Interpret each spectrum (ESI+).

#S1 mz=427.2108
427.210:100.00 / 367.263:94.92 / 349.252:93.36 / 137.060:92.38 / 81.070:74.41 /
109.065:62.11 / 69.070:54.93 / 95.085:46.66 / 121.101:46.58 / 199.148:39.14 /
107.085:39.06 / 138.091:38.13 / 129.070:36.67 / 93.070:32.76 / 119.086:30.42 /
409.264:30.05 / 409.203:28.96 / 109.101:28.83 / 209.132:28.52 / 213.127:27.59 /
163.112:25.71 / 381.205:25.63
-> Tentative composition C25H31O6+. (p = 0.81). Elutes at 377 s.
Peaks: 69.070 = C5H9+; 81.070 = C6H9+; 93.070 = C7H9+; 95.085 = C7H11+; 107.085 = C8H11+; 109.065 = C7H9O+; 109.101 = C8H13+; 119.086 = C9H11+; 129.070 = C10H9+; 137.060 = C8H9O2+; 163.112 = C11H15O+; 199.148 = C15H19+; 209.132 = C16H17+; 213.127 = C15H17O+; 381.205 = C24H29O4+ (CH2O2 lost); 427.210 = precursor

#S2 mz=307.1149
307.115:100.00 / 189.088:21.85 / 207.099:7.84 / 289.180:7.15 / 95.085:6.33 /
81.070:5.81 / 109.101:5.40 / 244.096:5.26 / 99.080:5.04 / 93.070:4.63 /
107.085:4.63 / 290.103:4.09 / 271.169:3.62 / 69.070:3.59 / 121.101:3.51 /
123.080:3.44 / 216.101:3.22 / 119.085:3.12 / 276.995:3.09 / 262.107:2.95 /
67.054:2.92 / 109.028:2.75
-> Low-mass fragments fit 123.080 C8H11O+, 119.085 C9H11+, 109.101 C8H13+, 109.028 C6H5O2+, 107.085 C8H11+, 99.080 C6H11O+, 95.085 C7H11+, 93.070 C7H9+, 81.070 C6H9+, 69.070 C5H9+, 67.054 C5H7+. No formula scored well. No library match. Elutes at 237 s.

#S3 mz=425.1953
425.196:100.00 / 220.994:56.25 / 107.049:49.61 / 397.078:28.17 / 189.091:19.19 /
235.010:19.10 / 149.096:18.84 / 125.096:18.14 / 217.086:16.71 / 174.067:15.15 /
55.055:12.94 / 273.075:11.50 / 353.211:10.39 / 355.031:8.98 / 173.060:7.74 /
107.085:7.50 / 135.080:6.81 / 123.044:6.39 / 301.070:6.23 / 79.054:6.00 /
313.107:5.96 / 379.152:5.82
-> Likely formula C25H28O6 ([M+H]+, ion C25H29O6+). This scan alone may not settle the call. (p = 0.76). Elutes at 342 s.
Peaks: 55.055 = C4H7+; 79.054 = C6H7+; 107.049 = C7H7O+; 107.085 = C8H11+; 123.044 = C7H7O2+; 125.096 = C8H13O+; 135.080 = C9H11O+; 149.096 = C10H13O+; 173.060 = C11H9O2+; 174.067 = C11H10O2+•; 189.091 = C12H13O2+; 217.086 = C13H13O3+; 273.075 = C15H13O5+; 301.070 = C16H13O6+; 313.107 = C18H17O5+; 353.211 = C23H29O3+ (C2O3 lost); 379.152 = C23H23O5+ (C2H6O lost); 425.196 = precursor

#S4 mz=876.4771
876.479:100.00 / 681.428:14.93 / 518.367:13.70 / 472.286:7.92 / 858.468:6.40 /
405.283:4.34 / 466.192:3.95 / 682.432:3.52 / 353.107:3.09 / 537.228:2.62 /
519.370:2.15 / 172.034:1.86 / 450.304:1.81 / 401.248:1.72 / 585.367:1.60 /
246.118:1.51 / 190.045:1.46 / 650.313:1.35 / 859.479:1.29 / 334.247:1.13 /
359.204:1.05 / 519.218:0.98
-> Neutral losses: H2O to 858.468. No formula scored well. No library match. Elutes at 284 s.

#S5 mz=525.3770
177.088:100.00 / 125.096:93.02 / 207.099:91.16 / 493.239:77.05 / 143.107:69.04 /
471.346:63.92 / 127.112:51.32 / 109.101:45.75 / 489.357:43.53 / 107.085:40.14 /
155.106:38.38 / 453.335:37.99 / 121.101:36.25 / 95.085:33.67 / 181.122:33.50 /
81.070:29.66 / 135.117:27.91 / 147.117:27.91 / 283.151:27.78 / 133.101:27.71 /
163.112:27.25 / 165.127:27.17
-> Likely formula C30H52O7 ([M+H]+, ion C30H53O7+). Likely class: Prenol lipids. (p = 0.93). Elutes at 349 s.
Ranked candidates for C30H52O7 [M+H]+: Pseudodehydrothyrsiferol, C=C(CCC(O)C1(C)CCC(C(C)(C)O)O1)C1CCC2OC(C3(C)CCC(C(C)(C)O)O3)CCC2(C)O1 0.08; CC(CO)C1CCC(C)(C2CCC(C)(C3CCC(C4(C)CCC(C5(C)CCC(C(C)(C)O)O5)O4)O3)O2)O1 0.03; none of these 0.89
Peaks: 81.070 = C6H9+; 95.085 = C7H11+; 107.085 = C8H11+; 109.101 = C8H13+; 125.096 = C8H13O+; 127.112 = C8H15O+; 133.101 = C10H13+; 135.117 = C10H15+; 143.107 = C8H15O2+; 147.117 = C11H15+; 155.106 = C9H15O2+; 163.112 = C11H15O+; 165.127 = C11H17O+; 181.122 = C11H17O2+; 453.335 = C30H45O3+ (H8O4 lost); 471.346 = C30H47O4+ (3 H2O lost); 489.357 = C30H49O5+ (2 H2O lost)

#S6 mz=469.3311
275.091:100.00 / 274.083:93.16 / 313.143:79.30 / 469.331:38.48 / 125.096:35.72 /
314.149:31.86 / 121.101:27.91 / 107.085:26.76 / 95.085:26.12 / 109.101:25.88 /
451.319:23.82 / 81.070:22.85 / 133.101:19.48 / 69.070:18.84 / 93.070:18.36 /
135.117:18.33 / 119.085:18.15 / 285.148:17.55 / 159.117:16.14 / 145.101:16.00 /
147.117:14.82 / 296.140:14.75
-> Likely formula C30H44O4 ([M+H]+, ion C30H45O4+). (p = 0.82). Elutes at 300 s.
Ranked candidates for C30H44O4 [M+H]+: CC1(C(=O)O)CCC2(C)CCC3(C)C(=C2C1)CC(=O)C1C2(C)CCC(=O)C(C)(C)C2CCC13C 0.14; none of these 0.86
Peaks: 69.070 = C5H9+; 81.070 = C6H9+; 93.070 = C7H9+; 95.085 = C7H11+; 107.085 = C8H11+; 109.101 = C8H13+; 119.085 = C9H11+; 125.096 = C8H13O+; 133.101 = C10H13+; 135.117 = C10H15+; 145.101 = C11H13+; 147.117 = C11H15+; 159.117 = C12H15+; 285.148 = C18H21O3+; 296.140 = C19H20O3+•; 313.143 = C19H21O4+; 451.319 = C30H43O3+ (H2O lost); 469.331 = precursor

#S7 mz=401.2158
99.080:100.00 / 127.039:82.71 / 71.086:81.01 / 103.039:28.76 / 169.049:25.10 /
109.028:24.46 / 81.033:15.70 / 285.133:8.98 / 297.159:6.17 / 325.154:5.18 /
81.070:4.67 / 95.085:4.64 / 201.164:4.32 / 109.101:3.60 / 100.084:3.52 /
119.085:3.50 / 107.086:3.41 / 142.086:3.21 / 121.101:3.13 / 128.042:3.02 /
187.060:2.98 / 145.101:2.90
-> Likely formula C20H32O8 ([M+H]+, ion C20H33O8+). (p = 0.72). Elutes at 309 s.
Peaks: 71.086 = C5H11+; 81.033 = C5H5O+; 81.070 = C6H9+; 95.085 = C7H11+; 99.080 = C6H11O+; 103.039 = C4H7O3+; 109.028 = C6H5O2+; 127.039 = C6H7O3+; 169.049 = C8H9O4+; 201.164 = C15H21+; 285.133 = C14H21O6+

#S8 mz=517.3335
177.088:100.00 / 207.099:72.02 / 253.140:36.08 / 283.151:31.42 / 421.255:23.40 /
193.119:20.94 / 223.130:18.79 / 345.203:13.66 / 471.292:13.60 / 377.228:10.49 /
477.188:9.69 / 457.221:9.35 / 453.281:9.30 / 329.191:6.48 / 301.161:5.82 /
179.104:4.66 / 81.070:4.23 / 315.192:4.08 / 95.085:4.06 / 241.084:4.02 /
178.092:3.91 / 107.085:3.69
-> Neutral losses: C2H6O to 471.292. No formula scored well. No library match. Elutes at 314 s.

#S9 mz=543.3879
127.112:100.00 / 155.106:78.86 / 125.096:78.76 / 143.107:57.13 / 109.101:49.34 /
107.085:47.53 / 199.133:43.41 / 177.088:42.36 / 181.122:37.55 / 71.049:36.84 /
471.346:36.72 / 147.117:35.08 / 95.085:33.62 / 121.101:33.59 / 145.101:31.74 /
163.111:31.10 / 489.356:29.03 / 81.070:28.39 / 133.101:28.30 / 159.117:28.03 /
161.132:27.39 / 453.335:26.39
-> Tentative composition C30H55O8+. (p = 0.51). Elutes at 299 s.
Ranked candidates for C30H54O8 [M+H]+: CC(C)(O)C1CCC(C)(C2CCC(C)(C(O)CCC(O)C3(C)CCC(C4(C)CCC(C(C)(C)O)O4)O3)O2)O1 0.07; CC(C)(O)C1CCC(C)(C(O)CCC(C)(O)C2CCC3OC(C4(C)CCC(C(C)(C)O)O4)CCC3(C)O2)O1 (in silico) 0.07; none of these 0.86
Peaks: 71.049 = C4H7O+; 81.070 = C6H9+; 95.085 = C7H11+; 107.085 = C8H11+; 109.101 = C8H13+; 125.096 = C8H13O+; 127.112 = C8H15O+; 133.101 = C10H13+; 143.107 = C8H15O2+; 145.101 = C11H13+; 147.117 = C11H15+; 155.106 = C9H15O2+; 159.117 = C12H15+; 161.132 = C12H17+; 163.111 = C11H15O+; 181.122 = C11H17O2+; 199.133 = C11H19O3+; 453.335 = C30H45O3+ (H10O5 lost); 471.346 = C30H47O4+ (H8O4 lost); 489.356 = C30H49O5+ (3 H2O lost)

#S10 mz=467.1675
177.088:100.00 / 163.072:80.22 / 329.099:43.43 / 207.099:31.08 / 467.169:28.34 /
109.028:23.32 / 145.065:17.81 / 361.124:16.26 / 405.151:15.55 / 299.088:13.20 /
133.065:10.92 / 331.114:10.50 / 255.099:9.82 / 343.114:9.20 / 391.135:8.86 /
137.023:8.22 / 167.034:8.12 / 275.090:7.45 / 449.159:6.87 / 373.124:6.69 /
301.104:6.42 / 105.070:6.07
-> Tentative composition C26H27O8+. This scan alone may not settle the call. Some main peaks are unassigned, so the spectrum may be mixed. Elutes at 270 s.

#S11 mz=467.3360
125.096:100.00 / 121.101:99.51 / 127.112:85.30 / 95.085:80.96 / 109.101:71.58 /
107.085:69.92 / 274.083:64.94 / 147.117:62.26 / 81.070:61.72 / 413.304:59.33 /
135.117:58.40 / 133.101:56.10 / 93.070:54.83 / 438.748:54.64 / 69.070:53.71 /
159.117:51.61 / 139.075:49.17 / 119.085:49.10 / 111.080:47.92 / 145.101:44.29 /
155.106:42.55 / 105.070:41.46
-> Likely formula C27H46O6 ([M+H]+, ion C27H47O6+). (p = 0.82). Elutes at 351 s.
Peaks: 69.070 = C5H9+; 81.070 = C6H9+; 93.070 = C7H9+; 95.085 = C7H11+; 105.070 = C8H9+; 107.085 = C8H11+; 109.101 = C8H13+; 111.080 = C7H11O+; 119.085 = C9H11+; 125.096 = C8H13O+; 127.112 = C8H15O+; 133.101 = C10H13+; 135.117 = C10H15+; 139.075 = C8H11O2+; 145.101 = C11H13+; 147.117 = C11H15+; 155.106 = C9H15O2+; 159.117 = C12H15+; 413.304 = C27H41O3+ (3 H2O lost)

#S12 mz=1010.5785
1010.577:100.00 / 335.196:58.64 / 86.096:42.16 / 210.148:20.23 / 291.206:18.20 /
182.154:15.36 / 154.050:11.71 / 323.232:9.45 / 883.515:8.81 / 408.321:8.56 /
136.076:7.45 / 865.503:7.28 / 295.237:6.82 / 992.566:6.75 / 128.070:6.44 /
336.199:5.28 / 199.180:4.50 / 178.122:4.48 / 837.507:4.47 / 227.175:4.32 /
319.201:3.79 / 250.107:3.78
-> Neutral losses: H2O to 992.566. Low-mass fragments fit 154.050 C7H8NO3+, 136.076 C8H10NO+, 128.070 C6H10NO2+, 86.096 C5H12N+. No formula scored well. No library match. Elutes at 307 s.

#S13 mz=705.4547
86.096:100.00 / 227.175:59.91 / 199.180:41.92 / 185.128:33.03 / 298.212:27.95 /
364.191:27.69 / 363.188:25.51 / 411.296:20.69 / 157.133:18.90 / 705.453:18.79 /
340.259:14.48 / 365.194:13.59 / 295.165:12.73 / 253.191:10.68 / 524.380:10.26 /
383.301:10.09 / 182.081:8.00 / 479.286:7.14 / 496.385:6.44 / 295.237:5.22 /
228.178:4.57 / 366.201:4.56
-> Low-mass fragments fit 157.133 C8H17N2O+, 86.096 C5H12N+. No formula scored well. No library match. Elutes at 285 s.

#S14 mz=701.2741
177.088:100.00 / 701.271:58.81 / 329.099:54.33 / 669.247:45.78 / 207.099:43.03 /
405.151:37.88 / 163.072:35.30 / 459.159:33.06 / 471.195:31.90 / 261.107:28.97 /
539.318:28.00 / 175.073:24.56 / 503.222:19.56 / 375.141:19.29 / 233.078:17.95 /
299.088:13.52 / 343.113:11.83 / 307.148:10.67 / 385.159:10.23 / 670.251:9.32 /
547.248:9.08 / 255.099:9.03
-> Neutral losses: CH4O to 669.247. No formula scored well. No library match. Elutes at 366 s.

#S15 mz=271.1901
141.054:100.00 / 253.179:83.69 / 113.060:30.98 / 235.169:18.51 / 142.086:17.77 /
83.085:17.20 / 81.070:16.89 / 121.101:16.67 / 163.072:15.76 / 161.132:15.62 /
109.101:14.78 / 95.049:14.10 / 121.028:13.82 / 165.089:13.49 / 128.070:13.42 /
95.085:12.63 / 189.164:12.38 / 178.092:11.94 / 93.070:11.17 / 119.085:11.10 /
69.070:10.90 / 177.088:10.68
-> Likely formula C15H26O4 ([M+H]+, ion C15H27O4+). (p = 0.83). Elutes at 263 s.
Peaks: 69.070 = C5H9+; 81.070 = C6H9+; 83.085 = C6H11+; 93.070 = C7H9+; 95.049 = C6H7O+; 95.085 = C7H11+; 109.101 = C8H13+; 113.060 = C6H9O2+; 119.085 = C9H11+; 121.028 = C7H5O2+; 141.054 = C7H9O3+; 161.132 = C12H17+; 189.164 = C14H21+ (CH6O4 lost); 235.169 = C15H23O2+ (2 H2O lost); 253.179 = C15H25O3+ (H2O lost)

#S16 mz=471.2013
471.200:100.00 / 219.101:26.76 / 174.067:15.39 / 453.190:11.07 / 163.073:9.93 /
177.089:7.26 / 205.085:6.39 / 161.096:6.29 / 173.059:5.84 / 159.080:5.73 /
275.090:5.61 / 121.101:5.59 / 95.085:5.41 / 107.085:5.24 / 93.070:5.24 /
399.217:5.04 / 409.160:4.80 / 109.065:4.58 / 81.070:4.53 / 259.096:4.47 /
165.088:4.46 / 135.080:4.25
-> Likely formula C26H30O8 ([M+H]+, ion C26H31O8+). (p = 0.82). Elutes at 246 s.
Peaks: 81.070 = C6H9+; 93.070 = C7H9+; 95.085 = C7H11+; 107.085 = C8H11+; 109.065 = C7H9O+; 135.080 = C9H11O+; 159.080 = C11H11O+; 161.096 = C11H13O+; 173.059 = C11H9O2+; 174.067 = C11H10O2+•; 205.085 = C12H13O3+; 219.101 = C13H15O3+; 259.096 = C15H15O4+; 275.090 = C15H15O5+; 399.217 = C24H31O5+ (C2O3 lost); 453.190 = C26H29O7+ (H2O lost); 471.200 = precursor

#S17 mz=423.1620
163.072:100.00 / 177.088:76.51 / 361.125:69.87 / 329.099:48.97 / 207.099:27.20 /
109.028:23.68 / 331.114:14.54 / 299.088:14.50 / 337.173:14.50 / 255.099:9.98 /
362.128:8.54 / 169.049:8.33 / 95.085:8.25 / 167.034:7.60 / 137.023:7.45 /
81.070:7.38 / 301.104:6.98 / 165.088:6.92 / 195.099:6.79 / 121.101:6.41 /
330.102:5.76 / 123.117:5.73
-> Low-mass fragments fit 169.049 C8H9O4+, 123.117 C9H15+, 109.028 C6H5O2+, 95.085 C7H11+, 81.070 C6H9+. Tentative formulas, best first: C19H28NaO9+ 0.40. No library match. Elutes at 305 s.

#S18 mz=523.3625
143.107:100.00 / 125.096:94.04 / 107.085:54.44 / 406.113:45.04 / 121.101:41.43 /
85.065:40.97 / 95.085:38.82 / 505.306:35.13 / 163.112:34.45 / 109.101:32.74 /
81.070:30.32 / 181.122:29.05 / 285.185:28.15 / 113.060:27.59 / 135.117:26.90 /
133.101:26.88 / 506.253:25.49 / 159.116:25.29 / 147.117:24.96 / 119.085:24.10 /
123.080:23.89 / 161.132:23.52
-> Likely formula C30H50O7 ([M+H]+, ion C30H51O7+). (p = 0.84). Elutes at 328 s.
Peaks: 81.070 = C6H9+; 85.065 = C5H9O+; 95.085 = C7H11+; 107.085 = C8H11+; 109.101 = C8H13+; 113.060 = C6H9O2+; 119.085 = C9H11+; 123.080 = C8H11O+; 125.096 = C8H13O+; 133.101 = C10H13+; 135.117 = C10H15+; 143.107 = C8H15O2+; 147.117 = C11H15+; 159.116 = C12H15+; 161.132 = C12H17+; 163.112 = C11H15O+; 181.122 = C11H17O2+; 285.185 = C19H25O2+

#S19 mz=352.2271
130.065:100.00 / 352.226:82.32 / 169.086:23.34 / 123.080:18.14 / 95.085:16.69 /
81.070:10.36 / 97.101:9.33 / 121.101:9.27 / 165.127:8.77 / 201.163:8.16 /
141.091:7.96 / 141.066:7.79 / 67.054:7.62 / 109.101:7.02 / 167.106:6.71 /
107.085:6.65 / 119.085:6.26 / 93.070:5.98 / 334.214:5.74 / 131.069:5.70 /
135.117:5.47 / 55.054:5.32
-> Tentative composition C23H30NO2+. (p = 0.60). Elutes at 314 s.
Peaks: 55.054 = C4H7+; 67.054 = C5H7+; 81.070 = C6H9+; 93.070 = C7H9+; 95.085 = C7H11+; 97.101 = C7H13+; 107.085 = C8H11+; 109.101 = C8H13+; 119.085 = C9H11+; 123.080 = C8H11O+; 130.065 = C9H8N+; 135.117 = C10H15+; 141.091 = C8H13O2+; 165.127 = C11H17O+; 167.106 = C10H15O2+; 201.163 = C15H21+; 352.226 = precursor

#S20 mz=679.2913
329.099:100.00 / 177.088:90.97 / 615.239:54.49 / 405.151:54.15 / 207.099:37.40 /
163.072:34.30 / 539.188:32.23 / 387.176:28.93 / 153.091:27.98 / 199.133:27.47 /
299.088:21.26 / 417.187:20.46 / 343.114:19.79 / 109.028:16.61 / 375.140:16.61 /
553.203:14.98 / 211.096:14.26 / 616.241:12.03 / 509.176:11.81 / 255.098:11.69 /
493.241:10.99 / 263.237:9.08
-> Low-mass fragments fit 153.091 C9H13O2+, 109.028 C6H5O2+. No formula scored well. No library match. Elutes at 367 s.

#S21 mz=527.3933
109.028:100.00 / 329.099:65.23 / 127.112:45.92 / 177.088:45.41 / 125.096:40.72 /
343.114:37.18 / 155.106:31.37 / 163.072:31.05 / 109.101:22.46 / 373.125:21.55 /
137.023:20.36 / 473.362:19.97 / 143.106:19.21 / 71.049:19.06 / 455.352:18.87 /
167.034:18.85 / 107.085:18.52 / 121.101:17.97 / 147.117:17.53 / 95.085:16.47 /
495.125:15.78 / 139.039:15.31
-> Tentative composition C30H55O7+. Another ion of the same compound would help confirm this. (p = 0.85). Elutes at 333 s.
Peaks: 71.049 = C4H7O+; 95.085 = C7H11+; 107.085 = C8H11+; 109.028 = C6H5O2+; 109.101 = C8H13+; 125.096 = C8H13O+; 127.112 = C8H15O+; 137.023 = C7H5O3+; 139.039 = C7H7O3+; 143.106 = C8H15O2+; 147.117 = C11H15+; 155.106 = C9H15O2+; 167.034 = C8H7O4+; 455.352 = C30H47O3+ (H8O4 lost); 473.362 = C30H49O4+ (3 H2O lost)

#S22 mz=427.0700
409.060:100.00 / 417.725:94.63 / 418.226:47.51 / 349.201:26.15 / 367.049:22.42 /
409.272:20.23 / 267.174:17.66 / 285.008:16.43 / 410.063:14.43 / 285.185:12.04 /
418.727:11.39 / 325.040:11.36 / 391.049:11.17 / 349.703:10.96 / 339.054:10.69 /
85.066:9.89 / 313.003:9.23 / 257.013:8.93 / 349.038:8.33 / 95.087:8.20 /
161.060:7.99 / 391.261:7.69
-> Neutral losses: H2O to 409.060, 2 H2O to 391.049, C2H4O2 to 367.049. No formula scored well. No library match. Elutes at 315 s.

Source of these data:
Organism or sample type: Alternaria
Mass spectrometer: Q Exactive
Study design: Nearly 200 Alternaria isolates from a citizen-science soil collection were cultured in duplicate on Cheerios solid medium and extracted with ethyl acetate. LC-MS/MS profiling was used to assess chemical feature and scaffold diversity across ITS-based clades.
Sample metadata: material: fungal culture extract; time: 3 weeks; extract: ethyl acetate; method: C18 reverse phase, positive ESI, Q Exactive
Dataset: Chemical and Genetic Fungal Diversity
Repository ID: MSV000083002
